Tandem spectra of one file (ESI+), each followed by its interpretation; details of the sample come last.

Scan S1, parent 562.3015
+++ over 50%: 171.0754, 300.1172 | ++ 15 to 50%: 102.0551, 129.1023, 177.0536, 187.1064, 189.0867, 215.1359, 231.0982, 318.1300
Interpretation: Small ions: 129.1023 C6H13N2O+, 102.0551 C4H8NO2+. Formula: undetermined. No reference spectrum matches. Retention 214 s.

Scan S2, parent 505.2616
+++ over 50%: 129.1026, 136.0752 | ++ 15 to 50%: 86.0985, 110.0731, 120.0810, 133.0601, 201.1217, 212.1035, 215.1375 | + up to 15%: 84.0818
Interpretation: Small ions: 129.1026 C6H13N2O+, 120.0810 C8H10N+. Formula: undetermined. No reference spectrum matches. Retention 216 s.

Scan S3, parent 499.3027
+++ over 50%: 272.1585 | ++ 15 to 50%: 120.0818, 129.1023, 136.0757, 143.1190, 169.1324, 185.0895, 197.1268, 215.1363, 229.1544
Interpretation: Small ions: 136.0757 C8H10NO+, 129.1023 C6H13N2O+. Formula: undetermined. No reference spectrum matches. Retention 216 s.

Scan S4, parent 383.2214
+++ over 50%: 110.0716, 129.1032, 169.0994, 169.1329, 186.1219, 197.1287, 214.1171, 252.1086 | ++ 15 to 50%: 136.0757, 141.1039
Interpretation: Small ions: 136.0757 C8H10NO+. Formula: undetermined. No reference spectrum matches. Retention 214 s.

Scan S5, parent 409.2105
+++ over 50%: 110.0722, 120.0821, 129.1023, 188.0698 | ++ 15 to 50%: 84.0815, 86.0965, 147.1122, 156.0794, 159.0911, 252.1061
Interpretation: Small ions: 159.0911 C10H11N2+, 147.1122 C6H15N2O2+, 129.1023 C6H13N2O+, 86.0965 C5H12N+, 84.0815 C5H10N+. Formula: undetermined. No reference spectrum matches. Retention 215 s.

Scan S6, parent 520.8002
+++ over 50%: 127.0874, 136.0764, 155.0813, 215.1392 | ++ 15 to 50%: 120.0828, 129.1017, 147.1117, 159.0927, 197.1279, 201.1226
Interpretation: Small ions: 136.0764 C8H10NO+, 127.0874 C6H11N2O+. Formula: undetermined. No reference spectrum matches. Retention 215 s.

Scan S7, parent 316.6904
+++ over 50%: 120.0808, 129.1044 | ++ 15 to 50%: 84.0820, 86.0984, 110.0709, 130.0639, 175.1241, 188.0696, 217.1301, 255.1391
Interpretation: Small ions: 110.0709 C5H8N3+. Formula: undetermined. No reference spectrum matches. Retention 218 s.

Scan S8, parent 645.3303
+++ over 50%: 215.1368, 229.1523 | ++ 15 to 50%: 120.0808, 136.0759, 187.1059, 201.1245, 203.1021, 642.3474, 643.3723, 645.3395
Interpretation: Small ions: 136.0759 C8H10NO+, 120.0808 C8H10N+. Formula: undetermined. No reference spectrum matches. Retention 219 s.

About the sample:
Sample origin: Mus musculus
Acquired on: maXis 4G
Material: jejunum
Treatment: vehicle
Extract: methanol-water (7:3)
Dataset: Bile acids gavage experiment
